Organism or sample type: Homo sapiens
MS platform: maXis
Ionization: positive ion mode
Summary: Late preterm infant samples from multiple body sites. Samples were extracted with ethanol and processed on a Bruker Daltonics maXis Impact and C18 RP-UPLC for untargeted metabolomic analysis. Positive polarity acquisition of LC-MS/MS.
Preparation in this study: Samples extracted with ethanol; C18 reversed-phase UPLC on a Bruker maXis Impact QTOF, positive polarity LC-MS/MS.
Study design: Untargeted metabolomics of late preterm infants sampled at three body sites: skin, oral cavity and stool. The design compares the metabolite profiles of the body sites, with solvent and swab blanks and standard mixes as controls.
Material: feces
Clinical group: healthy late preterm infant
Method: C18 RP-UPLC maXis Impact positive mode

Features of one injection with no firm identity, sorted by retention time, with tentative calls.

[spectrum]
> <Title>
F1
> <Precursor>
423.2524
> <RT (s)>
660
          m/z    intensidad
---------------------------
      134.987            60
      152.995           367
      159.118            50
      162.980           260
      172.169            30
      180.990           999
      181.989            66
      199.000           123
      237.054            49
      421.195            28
[M+H]+ of C20H39O7P; best candidate, uncertain: dibutyl 2-dibutoxyphosphorylbutanedioate, CCCCOC(=O)CC(C(=O)OCCCC)P(=O)(OCCCC)OCCCC. This scan alone may not settle the call. Confidence 0.57.
Ranked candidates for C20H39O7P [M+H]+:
- dibutyl 2-dibutoxyphosphorylbutanedioate, CCCCOC(=O)CC(C(=O)OCCCC)P(=O)(OCCCC)OCCCC: 57%
- something else: 43%

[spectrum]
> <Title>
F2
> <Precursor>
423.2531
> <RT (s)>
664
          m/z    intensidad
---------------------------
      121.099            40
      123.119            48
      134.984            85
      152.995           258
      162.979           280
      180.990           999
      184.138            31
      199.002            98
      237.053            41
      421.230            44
[M+H]+ of C20H39O7P; best candidate, uncertain: dibutyl 2-dibutoxyphosphorylbutanedioate, CCCCOC(=O)CC(C(=O)OCCCC)P(=O)(OCCCC)OCCCC. This scan alone may not settle the call. Confidence 0.55.
Ranked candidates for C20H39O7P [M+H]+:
- dibutyl 2-dibutoxyphosphorylbutanedioate, CCCCOC(=O)CC(C(=O)OCCCC)P(=O)(OCCCC)OCCCC: 55%
- something else: 45%

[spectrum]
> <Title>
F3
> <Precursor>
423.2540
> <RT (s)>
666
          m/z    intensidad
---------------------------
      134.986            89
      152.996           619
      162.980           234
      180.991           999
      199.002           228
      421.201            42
[M+H]+ of C20H39O7P; best candidate, uncertain: dibutyl 2-dibutoxyphosphorylbutanedioate, CCCCOC(=O)CC(C(=O)OCCCC)P(=O)(OCCCC)OCCCC. This scan alone may not settle the call. Confidence 0.55.
Ranked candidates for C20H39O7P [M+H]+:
- dibutyl 2-dibutoxyphosphorylbutanedioate, CCCCOC(=O)CC(C(=O)OCCCC)P(=O)(OCCCC)OCCCC: 55%
- something else: 45%

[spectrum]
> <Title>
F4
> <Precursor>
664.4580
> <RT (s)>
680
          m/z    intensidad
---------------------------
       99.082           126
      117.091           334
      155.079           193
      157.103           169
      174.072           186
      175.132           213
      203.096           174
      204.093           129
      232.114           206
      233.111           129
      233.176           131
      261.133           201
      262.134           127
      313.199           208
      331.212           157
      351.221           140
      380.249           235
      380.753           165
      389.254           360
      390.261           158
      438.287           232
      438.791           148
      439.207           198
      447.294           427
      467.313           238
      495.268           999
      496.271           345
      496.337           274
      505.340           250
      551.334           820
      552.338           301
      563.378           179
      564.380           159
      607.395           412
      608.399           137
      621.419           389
[M+H]+ of C42H63O4P; a weak lead is Tris(2,4-di-tert-butylphenyl)phosphate, CC(C)(C)c1ccc(OP(=O)(Oc2ccc(C(C)(C)C)cc2C(C)(C)C)Oc2ccc(C(C)(C)C)cc2C(C)(C)C)c(C(C)(C)C)c1 or something close to it. The selected precursor is its M+1 isotope peak. Confidence 0.50.

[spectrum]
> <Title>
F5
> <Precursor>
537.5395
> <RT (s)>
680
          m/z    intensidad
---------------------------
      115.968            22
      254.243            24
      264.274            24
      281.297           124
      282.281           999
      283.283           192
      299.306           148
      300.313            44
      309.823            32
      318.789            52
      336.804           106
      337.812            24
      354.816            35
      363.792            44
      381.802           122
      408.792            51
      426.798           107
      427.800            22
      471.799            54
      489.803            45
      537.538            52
[M+H]+ of C34H68N2O2; a weak lead is N-[2-(hexadecanoylamino)ethyl]hexadecanamide, CCCCCCCCCCCCCCCC(=O)NCCNC(=O)CCCCCCCCCCCCCCC or something close to it. Likely class: Fatty Acyls. Confidence 0.66.
Ranked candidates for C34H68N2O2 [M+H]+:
- N-[2-(hexadecanoylamino)ethyl]hexadecanamide, CCCCCCCCCCCCCCCC(=O)NCCNC(=O)CCCCCCCCCCCCCCC: 66%
- something else: 34%

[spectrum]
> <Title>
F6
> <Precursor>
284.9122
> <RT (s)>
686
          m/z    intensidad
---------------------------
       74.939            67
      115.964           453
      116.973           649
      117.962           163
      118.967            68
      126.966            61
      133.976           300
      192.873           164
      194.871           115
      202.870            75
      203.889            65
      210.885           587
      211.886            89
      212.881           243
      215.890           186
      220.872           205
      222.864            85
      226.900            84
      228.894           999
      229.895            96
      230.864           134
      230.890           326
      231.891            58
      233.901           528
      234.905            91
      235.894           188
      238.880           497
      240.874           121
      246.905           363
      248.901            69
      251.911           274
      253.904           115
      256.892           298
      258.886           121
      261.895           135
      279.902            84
Reads as inorganic or metal-containing ion. Confidence 0.80.

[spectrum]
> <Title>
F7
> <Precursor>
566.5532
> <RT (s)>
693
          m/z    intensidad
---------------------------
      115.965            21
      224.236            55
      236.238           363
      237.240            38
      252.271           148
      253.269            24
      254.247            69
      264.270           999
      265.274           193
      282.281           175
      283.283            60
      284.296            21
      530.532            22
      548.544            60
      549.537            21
A weak lead: Cer 36:1;O2, C36H71NO3, [M+H]+. Confidence 0.65.

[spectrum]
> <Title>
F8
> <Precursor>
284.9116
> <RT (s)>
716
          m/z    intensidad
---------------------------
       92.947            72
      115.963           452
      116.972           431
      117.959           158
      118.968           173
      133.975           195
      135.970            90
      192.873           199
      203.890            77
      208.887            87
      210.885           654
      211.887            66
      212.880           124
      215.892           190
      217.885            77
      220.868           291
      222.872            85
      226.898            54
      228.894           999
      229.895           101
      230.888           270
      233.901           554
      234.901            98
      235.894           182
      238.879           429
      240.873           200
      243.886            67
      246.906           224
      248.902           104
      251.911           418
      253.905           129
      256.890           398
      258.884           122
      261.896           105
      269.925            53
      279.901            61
Reads as inorganic or metal-containing ion. Confidence 0.80.

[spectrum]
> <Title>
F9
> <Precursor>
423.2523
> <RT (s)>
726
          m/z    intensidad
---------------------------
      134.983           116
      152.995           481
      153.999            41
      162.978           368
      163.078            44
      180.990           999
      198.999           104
[M+H]+ of C20H39O7P; best candidate, uncertain: dibutyl 2-dibutoxyphosphorylbutanedioate, CCCCOC(=O)CC(C(=O)OCCCC)P(=O)(OCCCC)OCCCC. This scan alone may not settle the call. Confidence 0.58.
Ranked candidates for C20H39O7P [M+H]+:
- dibutyl 2-dibutoxyphosphorylbutanedioate, CCCCOC(=O)CC(C(=O)OCCCC)P(=O)(OCCCC)OCCCC: 58%
- something else: 42%

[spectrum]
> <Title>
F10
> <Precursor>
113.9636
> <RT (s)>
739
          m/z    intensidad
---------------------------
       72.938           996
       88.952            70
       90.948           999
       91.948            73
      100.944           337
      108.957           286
Reads as inorganic or metal-containing ion. Confidence 0.80.

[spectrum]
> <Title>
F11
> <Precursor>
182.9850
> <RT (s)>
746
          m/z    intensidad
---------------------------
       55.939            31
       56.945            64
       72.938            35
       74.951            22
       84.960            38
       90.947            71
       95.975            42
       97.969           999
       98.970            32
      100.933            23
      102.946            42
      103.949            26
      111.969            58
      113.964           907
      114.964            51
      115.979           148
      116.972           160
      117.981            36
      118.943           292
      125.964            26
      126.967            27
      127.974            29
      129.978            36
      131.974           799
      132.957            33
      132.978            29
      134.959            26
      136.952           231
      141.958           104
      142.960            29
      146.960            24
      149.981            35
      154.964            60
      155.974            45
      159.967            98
Reads as inorganic or metal-containing ion. Confidence 0.80.

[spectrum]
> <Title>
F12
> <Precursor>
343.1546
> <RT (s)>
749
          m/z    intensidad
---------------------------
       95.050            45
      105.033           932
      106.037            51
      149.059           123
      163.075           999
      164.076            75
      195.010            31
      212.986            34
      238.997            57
Fragment formulas: 163.075 C10H11O2+, 105.033 C7H5O+. [M+H]+ of C20H22O5; best candidate, uncertain: Di(propylene glycol) dibenzoate, CC(COCC(C)OC(=O)c1ccccc1)OC(=O)c1ccccc1. Likely class: Benzene and substituted derivatives. Confidence 0.60.
Ranked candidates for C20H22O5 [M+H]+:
- Di(propylene glycol) dibenzoate, CC(COCC(C)OC(=O)c1ccccc1)OC(=O)c1ccccc1: 60%
- 2-(2-benzoyloxypropoxy)propyl benzoate, CC(COC(=O)c1ccccc1)OCC(C)OC(=O)c1ccccc1: 11%
- 3-(3-benzoyloxypropoxy)propyl benzoate, O=C(OCCCOCCCOC(=O)c1ccccc1)c1ccccc1: 10%
- 2-(1-benzoyloxypropan-2-yloxy)propyl benzoate, CC(COC(=O)c1ccccc1)OC(C)COC(=O)c1ccccc1: 9%
- something else: 10%
